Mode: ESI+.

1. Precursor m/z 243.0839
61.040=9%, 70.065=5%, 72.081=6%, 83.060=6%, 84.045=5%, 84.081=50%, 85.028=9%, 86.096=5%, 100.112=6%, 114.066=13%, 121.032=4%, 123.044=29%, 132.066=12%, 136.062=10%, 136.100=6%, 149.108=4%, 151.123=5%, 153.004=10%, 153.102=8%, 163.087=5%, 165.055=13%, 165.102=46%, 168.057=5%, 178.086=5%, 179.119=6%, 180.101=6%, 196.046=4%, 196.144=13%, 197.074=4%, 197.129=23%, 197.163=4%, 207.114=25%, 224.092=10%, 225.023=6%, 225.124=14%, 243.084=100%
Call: Fragments with one fitting formula: 136.062 C5H6N5+, 132.066 C5H10NO3+, 114.066 C4H8N3O+, 85.028 C4H5O2+, 84.081 C5H10N+, 84.045 C4H6NO+, 83.060 C4H7N2+, 72.081 C4H10N+, 70.065 C4H8N+. Often a marker: 136.062 (protonated adenine), 84.081 (lysine or pipecolate immonium); isomers are possible. Formula: undetermined. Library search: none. It comes off at 48 s.

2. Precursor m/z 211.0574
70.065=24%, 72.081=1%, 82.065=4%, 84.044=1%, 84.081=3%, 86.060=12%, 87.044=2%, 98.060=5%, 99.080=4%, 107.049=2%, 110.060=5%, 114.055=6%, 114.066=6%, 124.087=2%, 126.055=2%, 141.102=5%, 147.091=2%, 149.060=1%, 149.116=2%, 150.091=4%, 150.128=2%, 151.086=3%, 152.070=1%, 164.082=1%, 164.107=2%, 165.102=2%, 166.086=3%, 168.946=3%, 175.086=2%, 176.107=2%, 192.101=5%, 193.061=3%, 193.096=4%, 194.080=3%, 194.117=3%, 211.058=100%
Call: Fragments with one fitting formula: 114.066 C4H8N3O+, 99.080 C6H11O+, 87.044 C4H7O2+. Formula: undetermined. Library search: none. It comes off at 45 s.

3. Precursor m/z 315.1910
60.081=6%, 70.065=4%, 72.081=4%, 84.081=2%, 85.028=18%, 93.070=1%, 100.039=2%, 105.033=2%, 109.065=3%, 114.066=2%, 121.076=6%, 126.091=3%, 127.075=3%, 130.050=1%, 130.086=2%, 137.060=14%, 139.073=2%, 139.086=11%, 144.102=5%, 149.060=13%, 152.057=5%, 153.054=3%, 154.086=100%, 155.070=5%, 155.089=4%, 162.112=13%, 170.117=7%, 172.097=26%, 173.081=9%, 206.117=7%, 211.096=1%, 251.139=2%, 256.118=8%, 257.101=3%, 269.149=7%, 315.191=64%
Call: Candidate ion formulas, none certain: C15H27N2O5+ 0.70. Top candidate: [M+H]+ of C15H26N2O5. Under C15H27N2O5+: peaks explained: 269.149 C13H21N2O4+, 256.118 C12H18NO5+, 206.117 C12H16NO2+, 173.081 C8H13O4+, 172.097 C8H14NO3+, 170.117 C9H16NO2+, 162.112 C7H16NO3+, 155.070 C8H11O3+, 154.086 C8H12NO2+, 149.060 C9H9O2+, 144.102 C7H14NO2+, 139.086 C7H11N2O+, 137.060 C8H9O2+, 121.076 C7H9N2+, 85.028 C4H5O2+, 72.081 C4H10N+, 60.081 C3H10N+. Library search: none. It comes off at 46 s.

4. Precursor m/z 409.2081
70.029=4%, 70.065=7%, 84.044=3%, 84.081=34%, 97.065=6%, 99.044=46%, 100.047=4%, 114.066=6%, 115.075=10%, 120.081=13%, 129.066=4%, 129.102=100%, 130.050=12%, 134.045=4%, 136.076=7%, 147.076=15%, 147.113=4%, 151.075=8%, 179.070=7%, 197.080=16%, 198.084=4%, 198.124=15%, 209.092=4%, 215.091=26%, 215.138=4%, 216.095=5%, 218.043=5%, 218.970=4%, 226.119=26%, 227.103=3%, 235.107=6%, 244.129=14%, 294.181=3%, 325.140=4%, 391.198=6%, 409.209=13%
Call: Tentatively Asp-Lys-Phe, NCCCCC(NC(=O)C(N)CC(=O)O)C(=O)NC(Cc1ccccc1)C(=O)O or a related isomer (C19H28N4O6, [M+H]+). It comes off at 44 s.
Candidates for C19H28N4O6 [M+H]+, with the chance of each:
- Asp-Lys-Phe, NCCCCC(NC(=O)C(N)CC(=O)O)C(=O)NC(Cc1ccccc1)C(=O)O: 56%
- something else: 44%
Peaks:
- 70.065 = C4H8N+
- 84.081 = C5H10N+
- 97.065 = C6H9O+
- 99.044 = C5H7O2+
- 114.066 = C4H8N3O+
- 115.075 = C6H11O2+
- 120.081 = C8H10N+
- 129.102 = C6H13N2O+
- 130.050 = C5H8NO3+
- 134.045 = C4H8NO4+
- 136.076 = C8H10NO+
- 147.076 = C5H11N2O3+
- 151.075 = C9H11O2+
- 179.070 = C10H11O3+
- 197.080 = C10H13O4+
- 198.124 = C9H16N3O2+
- 215.091 = C10H15O5+
- 215.138 = C10H19N2O3+
- 226.119 = C10H16N3O3+
- 235.107 = C12H15N2O3+
- 244.129 = C10H18N3O4+
- 391.198 = C19H27N4O5+ (H2O lost)
- 409.209 = C19H29N4O6+ precursor

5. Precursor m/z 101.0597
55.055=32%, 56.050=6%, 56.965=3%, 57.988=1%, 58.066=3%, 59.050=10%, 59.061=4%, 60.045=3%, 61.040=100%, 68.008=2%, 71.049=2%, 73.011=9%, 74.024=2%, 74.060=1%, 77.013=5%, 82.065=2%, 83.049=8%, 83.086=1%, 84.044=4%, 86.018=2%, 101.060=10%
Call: C5H9O2+; most likely C5H8O2 as [M+H]+. No structure assigned. Some main peaks are unassigned, so the spectrum may be mixed. It comes off at 45 s.

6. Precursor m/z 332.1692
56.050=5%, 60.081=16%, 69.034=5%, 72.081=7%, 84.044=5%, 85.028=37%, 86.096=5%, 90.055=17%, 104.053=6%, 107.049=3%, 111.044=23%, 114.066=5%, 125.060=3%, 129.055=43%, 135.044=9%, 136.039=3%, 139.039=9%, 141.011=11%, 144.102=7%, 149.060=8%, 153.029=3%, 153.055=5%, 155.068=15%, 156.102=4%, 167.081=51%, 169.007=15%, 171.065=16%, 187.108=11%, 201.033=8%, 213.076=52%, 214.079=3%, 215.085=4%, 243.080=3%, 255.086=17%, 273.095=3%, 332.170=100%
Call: C15H26NO7+; most likely C15H25NO7 as [M+H]+. No structure assigned. It comes off at 45 s.
Peaks:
- 56.050 = C3H6N+
- 60.081 = C3H10N+
- 69.034 = C4H5O+
- 72.081 = C4H10N+
- 84.044 = C4H6NO+
- 85.028 = C4H5O2+
- 86.096 = C5H12N+
- 90.055 = C3H8NO2+
- 107.049 = C7H7O+
- 111.044 = C6H7O2+
- 125.060 = C7H9O2+
- 129.055 = C6H9O3+
- 135.044 = C8H7O2+
- 136.039 = C7H6NO2+
- 139.039 = C7H7O3+
- 144.102 = C7H14NO2+
- 149.060 = C9H9O2+
- 153.055 = C8H9O3+
- 156.102 = C8H14NO2+
- 171.065 = C8H11O4+
- 213.076 = C10H13O5+
- 255.086 = C12H15O6+ (C3H11NO lost)
- 332.170 = C15H26NO7+ precursor

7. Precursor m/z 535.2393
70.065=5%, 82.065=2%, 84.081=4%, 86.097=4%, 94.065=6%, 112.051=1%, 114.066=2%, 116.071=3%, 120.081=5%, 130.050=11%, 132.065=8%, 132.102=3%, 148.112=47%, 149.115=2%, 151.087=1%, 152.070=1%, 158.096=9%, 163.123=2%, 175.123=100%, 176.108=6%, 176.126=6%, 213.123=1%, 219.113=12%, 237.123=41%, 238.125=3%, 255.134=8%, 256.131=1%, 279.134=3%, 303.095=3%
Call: Fragments with one fitting formula: 158.096 C11H12N+, 148.112 C10H14N+, 132.065 C5H10NO3+, 130.050 C5H8NO3+, 120.081 C8H10N+, 94.065 C6H8N+. Candidate ion formulas, none certain: C25H35N4O9+ 0.10. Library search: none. It comes off at 43 s.

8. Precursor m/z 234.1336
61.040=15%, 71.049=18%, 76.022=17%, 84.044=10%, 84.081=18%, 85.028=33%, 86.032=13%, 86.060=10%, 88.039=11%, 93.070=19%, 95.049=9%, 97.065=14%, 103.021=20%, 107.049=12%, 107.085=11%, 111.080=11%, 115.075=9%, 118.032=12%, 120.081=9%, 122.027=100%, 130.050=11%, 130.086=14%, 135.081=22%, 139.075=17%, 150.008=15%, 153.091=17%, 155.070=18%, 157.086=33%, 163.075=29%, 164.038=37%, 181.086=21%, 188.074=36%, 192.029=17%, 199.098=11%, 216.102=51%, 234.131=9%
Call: C10H20NO5+; most likely C10H16O5 as [M+NH4]+. No structure assigned. This scan alone may not settle the call. It comes off at 49 s.
Peaks:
- 71.049 = C4H7O+
- 85.028 = C4H5O2+
- 93.070 = C7H9+
- 95.049 = C6H7O+
- 97.065 = C6H9O+
- 107.049 = C7H7O+
- 107.085 = C8H11+
- 111.080 = C7H11O+
- 115.075 = C6H11O2+
- 135.081 = C9H11O+ (CH9NO4 lost)
- 139.075 = C8H11O2+ (C2H9NO3 lost)
- 153.091 = C9H13O2+ (CH7NO3 lost)
- 155.070 = C8H11O3+ (C2H9NO2 lost)
- 157.086 = C8H13O3+ (C2H7NO2 lost)
- 163.075 = C10H11O2+ (H9NO3 lost)
- 181.086 = C10H13O3+ (2 H2O + NH3 lost)

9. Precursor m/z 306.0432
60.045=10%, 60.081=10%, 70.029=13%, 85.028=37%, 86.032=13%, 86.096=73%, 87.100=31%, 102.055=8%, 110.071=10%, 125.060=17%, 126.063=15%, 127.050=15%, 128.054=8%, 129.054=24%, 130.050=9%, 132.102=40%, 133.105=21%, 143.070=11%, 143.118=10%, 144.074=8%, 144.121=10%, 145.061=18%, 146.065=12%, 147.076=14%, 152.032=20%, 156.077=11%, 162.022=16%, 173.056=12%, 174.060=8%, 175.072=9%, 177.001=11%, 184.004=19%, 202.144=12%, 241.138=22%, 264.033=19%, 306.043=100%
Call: C9H17NNaO5S2+; most likely C9H17NO5S2 as [M+Na]+. No structure assigned. Likely class: Carboxylic acids and derivatives. This ion alone may not settle the call. It comes off at 48 s.
Peaks:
- 60.045 = C2H6NO+
- 60.081 = C3H10N+
- 70.029 = C3H4NO+
- 85.028 = C4H5O2+
- 86.096 = C5H12N+
- 102.055 = C4H8NO2+
- 125.060 = C7H9O2+
- 129.054 = C6H9O3+
- 130.050 = C5H8NO3+
- 132.102 = C6H14NO2+
- 133.105 = C7H17S+
- 143.070 = C7H11O3+
- 152.032 = C5H7NNaO3+
- 162.022 = C5H8NO3S+
- 177.001 = C4H10NaO2S2+
- 184.004 = C5H7NNaO3S+
- 264.033 = C7H15NNaO4S2+ (C2H2O lost)
- 306.043 = C9H17NNaO5S2+ precursor

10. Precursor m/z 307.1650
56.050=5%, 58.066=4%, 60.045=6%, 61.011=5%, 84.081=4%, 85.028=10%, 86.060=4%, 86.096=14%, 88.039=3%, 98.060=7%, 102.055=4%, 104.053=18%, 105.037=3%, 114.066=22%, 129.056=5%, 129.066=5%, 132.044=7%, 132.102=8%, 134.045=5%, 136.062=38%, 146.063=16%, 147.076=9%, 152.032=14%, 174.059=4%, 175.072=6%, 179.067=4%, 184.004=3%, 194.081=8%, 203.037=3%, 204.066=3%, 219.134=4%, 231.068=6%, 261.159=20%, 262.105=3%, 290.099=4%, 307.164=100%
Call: Losses from the precursor: CH2O2 to 261.159. Fragments with one fitting formula: 147.076 C5H11N2O3+, 136.062 C5H6N5+, 132.102 C6H14NO2+, 129.066 C5H9N2O2+, 114.066 C4H8N3O+, 102.055 C4H8NO2+, 98.060 C5H8NO+, 88.039 C3H6NO2+, 86.096 C5H12N+, 86.060 C4H8NO+, 85.028 C4H5O2+, 84.081 C5H10N+, 60.045 C2H6NO+, 58.066 C3H8N+, 56.050 C3H6N+. Often a marker: 136.062 (protonated adenine), 86.096 (leucine or isoleucine immonium); isomers are possible. Formula: undetermined. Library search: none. It comes off at 43 s.

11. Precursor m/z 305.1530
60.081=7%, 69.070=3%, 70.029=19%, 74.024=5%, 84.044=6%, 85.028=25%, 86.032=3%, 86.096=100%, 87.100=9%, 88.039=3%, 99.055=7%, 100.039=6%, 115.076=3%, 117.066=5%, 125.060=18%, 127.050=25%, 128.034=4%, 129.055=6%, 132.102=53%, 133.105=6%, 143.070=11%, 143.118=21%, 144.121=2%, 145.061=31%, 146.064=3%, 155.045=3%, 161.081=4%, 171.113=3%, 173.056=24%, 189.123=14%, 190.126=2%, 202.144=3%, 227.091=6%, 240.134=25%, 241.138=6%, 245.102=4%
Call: Ion formula probably C12H22N3O6+. The selected precursor is its M+1 isotope peak. It comes off at 48 s.

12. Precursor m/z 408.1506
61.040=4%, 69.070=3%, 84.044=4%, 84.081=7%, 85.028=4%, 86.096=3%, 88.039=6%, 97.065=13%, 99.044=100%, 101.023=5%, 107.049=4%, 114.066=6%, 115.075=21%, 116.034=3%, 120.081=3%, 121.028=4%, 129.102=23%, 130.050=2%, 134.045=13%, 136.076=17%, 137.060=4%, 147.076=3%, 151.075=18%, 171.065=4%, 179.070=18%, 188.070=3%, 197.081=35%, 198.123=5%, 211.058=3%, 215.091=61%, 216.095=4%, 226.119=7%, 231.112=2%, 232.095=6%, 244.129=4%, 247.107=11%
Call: Fragments with one fitting formula: 136.076 C8H10NO+, 129.102 C6H13N2O+, 115.075 C6H11O2+, 114.066 C4H8N3O+, 99.044 C5H7O2+, 97.065 C6H9O+, 88.039 C3H6NO2+, 84.081 C5H10N+. Often a marker: 136.076 (tyrosine immonium); isomers are possible. Candidate ion formulas, none certain: C17H22N5O7+ 0.33. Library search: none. It comes off at 47 s.

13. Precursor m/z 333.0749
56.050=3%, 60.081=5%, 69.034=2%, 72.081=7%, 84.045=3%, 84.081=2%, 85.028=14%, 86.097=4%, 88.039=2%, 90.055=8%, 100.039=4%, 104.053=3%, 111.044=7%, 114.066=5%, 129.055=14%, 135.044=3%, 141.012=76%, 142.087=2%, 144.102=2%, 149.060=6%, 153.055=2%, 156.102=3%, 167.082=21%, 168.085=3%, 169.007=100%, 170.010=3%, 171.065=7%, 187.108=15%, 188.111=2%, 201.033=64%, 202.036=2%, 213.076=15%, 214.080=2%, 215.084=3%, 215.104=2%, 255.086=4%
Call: [M+H]+ of C12H16N2O7S, probably COC(=O)Cc1cn(C2OC(CO)C(O)C2O)c(=S)[nH]c1=O. Likely class: Pyrimidine nucleosides. It comes off at 49 s.
Candidates, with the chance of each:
- COC(=O)Cc1cn(C2OC(CO)C(O)C2O)c(=S)[nH]c1=O as [M+H]+: 72%
- COC(=O)CSc1[nH]c(=O)cc[n+]1C1OC(CO)C(O)C1O as [M+H]+: 4%
- something else: 24%
Peaks:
- 60.081 = C3H10N+
- 72.081 = C4H10N+
- 85.028 = C4H5O2+
- 90.055 = C3H8NO2+
- 111.044 = C6H7O2+
- 129.055 = C6H9O3+
- 141.012 = C5H5N2OS+
- 149.060 = C9H9O2+
- 167.082 = C8H11N2O2+
- 169.007 = C6H5N2O2S+
- 171.065 = C8H11O4+
- 187.108 = C8H15N2O3+
- 201.033 = C7H9N2O3S+ (piece *n1cc(CC(=O)OC)c(=O)[nH]c1=S)
- 213.076 = C10H13O5+
- 255.086 = C12H15O6+ (H2N2OS lost)

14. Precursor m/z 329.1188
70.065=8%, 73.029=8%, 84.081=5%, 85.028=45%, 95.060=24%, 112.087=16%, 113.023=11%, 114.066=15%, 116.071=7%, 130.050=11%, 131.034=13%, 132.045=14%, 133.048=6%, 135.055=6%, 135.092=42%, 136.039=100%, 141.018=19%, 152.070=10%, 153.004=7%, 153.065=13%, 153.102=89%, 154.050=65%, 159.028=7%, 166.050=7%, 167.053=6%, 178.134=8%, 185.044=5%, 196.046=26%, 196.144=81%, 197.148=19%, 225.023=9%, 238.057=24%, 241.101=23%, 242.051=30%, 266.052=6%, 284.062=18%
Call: Losses from the precursor: C2H7N to 284.062, C3H9NO2 to 238.057. Fragments with one fitting formula: 131.034 C5H7O4+, 130.050 C5H8NO3+, 116.071 C5H10NO2+, 114.066 C4H8N3O+, 113.023 C5H5O3+, 112.087 C5H10N3+, 95.060 C5H7N2+, 85.028 C4H5O2+, 84.081 C5H10N+, 73.029 C3H5O2+, 70.065 C4H8N+. Formula: undetermined. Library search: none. It comes off at 45 s.

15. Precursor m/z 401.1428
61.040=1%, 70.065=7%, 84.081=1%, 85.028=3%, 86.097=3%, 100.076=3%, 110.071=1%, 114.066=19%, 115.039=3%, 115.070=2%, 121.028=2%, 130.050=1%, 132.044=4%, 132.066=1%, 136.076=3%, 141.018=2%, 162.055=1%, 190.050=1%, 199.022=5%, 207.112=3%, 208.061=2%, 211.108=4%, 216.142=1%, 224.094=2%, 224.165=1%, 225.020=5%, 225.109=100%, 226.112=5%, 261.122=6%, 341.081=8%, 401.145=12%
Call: C16H26NaO10+; most likely C16H26O10 as [M+Na]+. No structure assigned. This scan alone may not settle the call. It comes off at 41 s.
Peaks:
- 199.022 = C6H8NaO6+
- 225.109 = C10H18NaO4+
- 401.145 = C16H26NaO10+ precursor

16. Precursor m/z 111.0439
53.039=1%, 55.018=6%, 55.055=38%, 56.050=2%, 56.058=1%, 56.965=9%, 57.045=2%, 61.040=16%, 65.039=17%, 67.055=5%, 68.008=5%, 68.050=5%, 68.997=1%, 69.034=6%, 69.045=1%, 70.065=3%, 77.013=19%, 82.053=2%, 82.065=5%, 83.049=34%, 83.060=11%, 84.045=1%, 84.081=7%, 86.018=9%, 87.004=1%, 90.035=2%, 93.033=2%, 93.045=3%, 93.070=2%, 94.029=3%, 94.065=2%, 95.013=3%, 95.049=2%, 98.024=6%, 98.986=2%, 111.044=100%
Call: Losses from the precursor: CO to 83.049, C2H2O to 69.034, CO2 to 67.055, CH2O2 to 65.039. Fragments with one fitting formula: 95.013 C5H3O2+, 83.049 C5H7O+, 69.034 C4H5O+, 67.055 C5H7+, 65.039 C5H5+, 55.055 C4H7+, 55.018 C3H3O+. Formula: undetermined. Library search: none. It comes off at 41 s.

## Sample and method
Organism or sample type: Homo sapiens
Acquired on: Q Exactive
Preparation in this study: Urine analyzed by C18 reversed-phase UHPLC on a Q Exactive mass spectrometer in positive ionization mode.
Sample: clinical group: healthy; material: urine; method: C18 RP-UHPLC positive mode, Q Exactive
Data set: SEED Grants - - Urine
Tags: GNPS, Urine, SEED Grants, Metabolomics
